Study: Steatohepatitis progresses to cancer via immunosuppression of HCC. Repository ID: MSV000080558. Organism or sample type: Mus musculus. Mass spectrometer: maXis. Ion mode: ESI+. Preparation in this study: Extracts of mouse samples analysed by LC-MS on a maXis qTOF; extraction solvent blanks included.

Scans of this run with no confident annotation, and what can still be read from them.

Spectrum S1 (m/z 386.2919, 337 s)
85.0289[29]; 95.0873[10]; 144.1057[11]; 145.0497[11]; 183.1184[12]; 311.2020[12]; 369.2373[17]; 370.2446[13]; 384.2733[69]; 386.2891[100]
Ion formula probably C21H40NO5+. This scan alone may not settle the call.

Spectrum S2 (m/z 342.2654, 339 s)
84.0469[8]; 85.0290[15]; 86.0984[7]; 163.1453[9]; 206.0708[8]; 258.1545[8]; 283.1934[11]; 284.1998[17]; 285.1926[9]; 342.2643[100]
Ion formula probably C19H36NO4+. This scan alone may not settle the call.

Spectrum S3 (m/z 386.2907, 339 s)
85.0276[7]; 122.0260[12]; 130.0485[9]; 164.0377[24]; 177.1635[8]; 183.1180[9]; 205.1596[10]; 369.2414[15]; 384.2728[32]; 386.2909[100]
Ion formula probably C21H40NO5+. This scan alone may not settle the call.

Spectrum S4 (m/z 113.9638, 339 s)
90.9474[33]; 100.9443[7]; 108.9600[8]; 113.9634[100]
Reads as iron adduct ion (FeC2H4NO+).

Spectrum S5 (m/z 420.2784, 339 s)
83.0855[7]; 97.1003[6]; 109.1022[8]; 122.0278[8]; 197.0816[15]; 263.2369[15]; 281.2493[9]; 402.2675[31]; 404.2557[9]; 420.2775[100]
Ion formula probably C24H38NO5+. This scan alone may not settle the call.
Annotated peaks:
- m/z 83.0855 C6H11+
- m/z 97.1003 C7H13+
- m/z 109.1022 C8H13+
- m/z 197.0816 C10H13O4+
- m/z 263.2369 C18H31O+
- m/z 281.2493 C18H33O2+
- m/z 402.2675 C24H36NO4+
- m/z 420.2775 C24H38NO5+ precursor

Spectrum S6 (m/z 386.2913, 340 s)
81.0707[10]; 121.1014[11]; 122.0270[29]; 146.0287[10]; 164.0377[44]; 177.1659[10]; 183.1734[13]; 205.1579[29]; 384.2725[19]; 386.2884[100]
Ion formula probably C21H40NO5+. This scan alone may not settle the call.

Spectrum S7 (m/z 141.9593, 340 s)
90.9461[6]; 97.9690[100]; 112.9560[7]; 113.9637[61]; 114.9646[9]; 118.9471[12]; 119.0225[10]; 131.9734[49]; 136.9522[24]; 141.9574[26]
Reads as inorganic or metal-containing ion.

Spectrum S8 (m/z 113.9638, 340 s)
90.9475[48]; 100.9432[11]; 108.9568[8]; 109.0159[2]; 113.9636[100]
Reads as iron adduct ion (FeC2H4NO+).

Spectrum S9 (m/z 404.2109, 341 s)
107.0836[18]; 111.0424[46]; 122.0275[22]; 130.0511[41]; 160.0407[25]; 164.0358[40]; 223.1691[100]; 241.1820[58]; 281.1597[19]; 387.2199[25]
Ion formula probably C19H34NO6S+. This scan alone may not settle the call.
Annotated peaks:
- m/z 111.0424 C6H7O2+
- m/z 122.0275 C3H8NO2S+
- m/z 130.0511 C5H8NO3+
- m/z 160.0407 C9H6NO2+
- m/z 164.0358 C8H6NO3+
- m/z 223.1691 C14H23O2+
- m/z 241.1820 C14H25O3+
- m/z 281.1597 C16H25O2S+

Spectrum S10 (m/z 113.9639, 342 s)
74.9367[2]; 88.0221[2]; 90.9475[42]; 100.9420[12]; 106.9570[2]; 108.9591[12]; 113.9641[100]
Reads as iron adduct ion (FeC2H4NO+).

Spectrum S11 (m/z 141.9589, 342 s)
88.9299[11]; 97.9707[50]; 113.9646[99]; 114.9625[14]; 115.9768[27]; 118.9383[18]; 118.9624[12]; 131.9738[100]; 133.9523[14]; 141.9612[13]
Reads as inorganic or metal-containing ion.

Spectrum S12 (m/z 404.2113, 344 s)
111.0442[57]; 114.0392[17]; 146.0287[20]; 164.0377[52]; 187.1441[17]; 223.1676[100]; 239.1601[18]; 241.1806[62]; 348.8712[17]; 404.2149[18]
Ion formula probably C19H34NO6S+. This scan alone may not settle the call.
Annotated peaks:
- m/z 111.0442 C6H7O2+
- m/z 146.0287 C5H8NO2S+
- m/z 164.0377 C5H10NO3S+
- m/z 223.1676 C14H23O2+
- m/z 241.1806 C14H25O3+
- m/z 404.2149 C19H34NO6S+ precursor

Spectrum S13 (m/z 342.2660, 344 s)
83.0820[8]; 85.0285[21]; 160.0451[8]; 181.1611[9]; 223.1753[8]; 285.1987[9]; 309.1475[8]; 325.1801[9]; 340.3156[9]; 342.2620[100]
Composition C19H36NO4+; not identified further. This scan alone may not settle the call.

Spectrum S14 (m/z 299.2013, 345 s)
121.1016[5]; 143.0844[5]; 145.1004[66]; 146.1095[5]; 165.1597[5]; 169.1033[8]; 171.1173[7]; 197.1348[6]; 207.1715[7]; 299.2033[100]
Ion formula probably C20H27O2+.
Annotated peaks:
- m/z 121.1016 C9H13+
- m/z 143.0844 C11H11+
- m/z 145.1004 C11H13+
- m/z 171.1173 C13H15+
- m/z 197.1348 C15H17+
- m/z 299.2033 C20H27O2+ precursor

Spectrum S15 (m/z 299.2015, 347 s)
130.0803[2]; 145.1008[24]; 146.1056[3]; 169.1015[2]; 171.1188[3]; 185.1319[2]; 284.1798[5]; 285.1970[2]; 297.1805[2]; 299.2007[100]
Ion formula probably C20H27O2+.
Annotated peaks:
- m/z 145.1008 C11H13+
- m/z 169.1015 C13H13+
- m/z 171.1188 C13H15+
- m/z 185.1319 C14H17+
- m/z 299.2007 C20H27O2+ precursor

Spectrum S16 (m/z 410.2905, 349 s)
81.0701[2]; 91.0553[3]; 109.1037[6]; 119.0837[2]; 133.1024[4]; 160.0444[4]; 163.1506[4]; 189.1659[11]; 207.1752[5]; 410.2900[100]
Ion formula probably C23H40NO5+.

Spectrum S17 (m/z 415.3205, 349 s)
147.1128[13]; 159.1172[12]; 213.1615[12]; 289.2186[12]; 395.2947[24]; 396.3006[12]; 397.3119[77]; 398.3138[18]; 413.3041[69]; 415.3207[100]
Precursor loses H2O to 397.3119. Small ions: 159.1172 C12H15+.

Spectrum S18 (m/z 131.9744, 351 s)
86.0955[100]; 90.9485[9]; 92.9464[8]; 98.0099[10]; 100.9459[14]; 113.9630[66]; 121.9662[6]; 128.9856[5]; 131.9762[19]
Reads as iron adduct ion (FeC2H6NO2+).

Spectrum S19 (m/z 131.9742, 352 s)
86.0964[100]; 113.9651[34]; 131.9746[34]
Reads as iron adduct ion (FeC2H6NO2+). This scan alone may not settle the call.

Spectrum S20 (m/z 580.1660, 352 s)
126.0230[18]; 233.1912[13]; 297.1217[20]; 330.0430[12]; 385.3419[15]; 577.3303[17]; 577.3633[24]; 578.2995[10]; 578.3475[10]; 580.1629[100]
No confident match or formula.

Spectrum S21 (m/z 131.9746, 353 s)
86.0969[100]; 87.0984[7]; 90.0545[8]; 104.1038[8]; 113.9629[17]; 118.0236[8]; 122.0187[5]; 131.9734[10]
Reads as iron adduct ion (FeC2H6NO2+). This scan alone may not settle the call.

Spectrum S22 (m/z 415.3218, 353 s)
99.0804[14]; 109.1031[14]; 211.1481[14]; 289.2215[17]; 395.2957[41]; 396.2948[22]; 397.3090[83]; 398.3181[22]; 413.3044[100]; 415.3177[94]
Ion formula probably C27H43O3+.

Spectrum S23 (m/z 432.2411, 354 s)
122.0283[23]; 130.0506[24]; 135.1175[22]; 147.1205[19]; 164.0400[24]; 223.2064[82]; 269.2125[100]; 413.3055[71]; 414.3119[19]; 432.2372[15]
Likely formula C21H37NO6S ([M+H]+, ion C21H38NO6S+). Likely class: Carboxylic acids and derivatives. This scan alone may not settle the call.
Annotated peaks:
- m/z 122.0283 C3H8NO2S+
- m/z 130.0506 C5H8NO3+
- m/z 135.1175 C10H15+
- m/z 147.1205 C8H19S+
- m/z 223.2064 C15H27O+
- m/z 269.2125 C16H29O3+
- m/z 432.2372 C21H38NO6S+ precursor

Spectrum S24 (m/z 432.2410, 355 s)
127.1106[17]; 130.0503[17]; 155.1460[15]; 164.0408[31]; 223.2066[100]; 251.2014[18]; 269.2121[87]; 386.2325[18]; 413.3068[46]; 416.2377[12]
Likely formula C21H37NO6S ([M+H]+, ion C21H38NO6S+). Likely class: Carboxylic acids and derivatives.
Annotated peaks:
- m/z 127.1106 C8H15O+
- m/z 130.0503 C5H8NO3+
- m/z 223.2066 C15H27O+
- m/z 251.2014 C16H27O2+
- m/z 269.2121 C16H29O3+
- m/z 386.2325 C20H36NO4S+

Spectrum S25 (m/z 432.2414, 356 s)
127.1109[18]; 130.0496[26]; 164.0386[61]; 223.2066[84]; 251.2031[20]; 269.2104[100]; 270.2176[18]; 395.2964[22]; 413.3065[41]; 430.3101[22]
Likely formula C21H37NO6S ([M+H]+, ion C21H38NO6S+).
Annotated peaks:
- m/z 127.1109 C8H15O+
- m/z 130.0496 C5H8NO3+
- m/z 164.0386 C5H10NO3S+
- m/z 223.2066 C15H27O+
- m/z 251.2031 C16H27O2+
- m/z 269.2104 C16H29O3+

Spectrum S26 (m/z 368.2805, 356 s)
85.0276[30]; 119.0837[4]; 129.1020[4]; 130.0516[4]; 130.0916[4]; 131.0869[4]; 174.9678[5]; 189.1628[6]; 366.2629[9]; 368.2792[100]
Ion formula probably C21H38NO4+.

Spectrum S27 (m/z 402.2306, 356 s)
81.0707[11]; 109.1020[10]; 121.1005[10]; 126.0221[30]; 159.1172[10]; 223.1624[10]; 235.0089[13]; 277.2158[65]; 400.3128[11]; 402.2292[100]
A weak lead: FA 18:3;O amide of taurine, C20H35NO5S, [M+H]+. This scan alone may not settle the call.
Annotated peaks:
- m/z 81.0707 C6H9+
- m/z 109.1020 C8H13+
- m/z 121.1005 C9H13+
- m/z 126.0221 C2H8NO3S+
- m/z 159.1172 C12H15+
- m/z 277.2158 C18H29O2+
- m/z 402.2292 C20H36NO5S+ precursor

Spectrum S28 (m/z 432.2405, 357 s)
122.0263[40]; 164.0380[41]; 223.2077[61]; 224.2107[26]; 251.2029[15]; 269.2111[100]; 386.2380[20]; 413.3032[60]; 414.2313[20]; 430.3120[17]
Likely formula C21H37NO6S ([M+H]+, ion C21H38NO6S+).
Annotated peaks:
- m/z 122.0263 C3H8NO2S+
- m/z 164.0380 C5H10NO3S+
- m/z 223.2077 C15H27O+
- m/z 251.2029 C16H27O2+
- m/z 269.2111 C16H29O3+
- m/z 386.2380 C20H36NO4S+
- m/z 414.2313 C21H36NO5S+

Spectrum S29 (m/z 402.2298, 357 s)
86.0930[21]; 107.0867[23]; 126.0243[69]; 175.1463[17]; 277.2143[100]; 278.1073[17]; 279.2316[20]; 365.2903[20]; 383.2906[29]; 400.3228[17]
Small ions: 107.0867 C8H11+.

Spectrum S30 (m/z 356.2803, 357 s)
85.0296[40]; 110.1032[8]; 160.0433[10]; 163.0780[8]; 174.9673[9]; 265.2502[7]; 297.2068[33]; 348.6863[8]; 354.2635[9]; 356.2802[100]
Ion formula probably C20H38NO4+.

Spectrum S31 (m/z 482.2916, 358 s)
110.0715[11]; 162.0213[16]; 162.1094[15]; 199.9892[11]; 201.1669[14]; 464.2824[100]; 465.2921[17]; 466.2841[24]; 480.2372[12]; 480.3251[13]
Precursor loses H2O to 464.2824.

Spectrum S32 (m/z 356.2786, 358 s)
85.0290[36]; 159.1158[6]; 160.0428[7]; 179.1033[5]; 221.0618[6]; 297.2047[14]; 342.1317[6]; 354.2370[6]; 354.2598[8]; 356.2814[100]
Ion formula probably C20H38NO4+.

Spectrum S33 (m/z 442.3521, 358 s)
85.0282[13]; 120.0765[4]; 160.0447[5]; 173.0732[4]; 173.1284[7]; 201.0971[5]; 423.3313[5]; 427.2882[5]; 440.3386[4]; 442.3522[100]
Ion formula probably C25H48NO5+. This scan alone may not settle the call.

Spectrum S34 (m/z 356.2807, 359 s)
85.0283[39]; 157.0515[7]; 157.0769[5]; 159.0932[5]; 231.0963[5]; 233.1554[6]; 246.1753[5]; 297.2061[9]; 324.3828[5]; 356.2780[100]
Composition C20H38NO4+; not identified further. This scan alone may not settle the call.
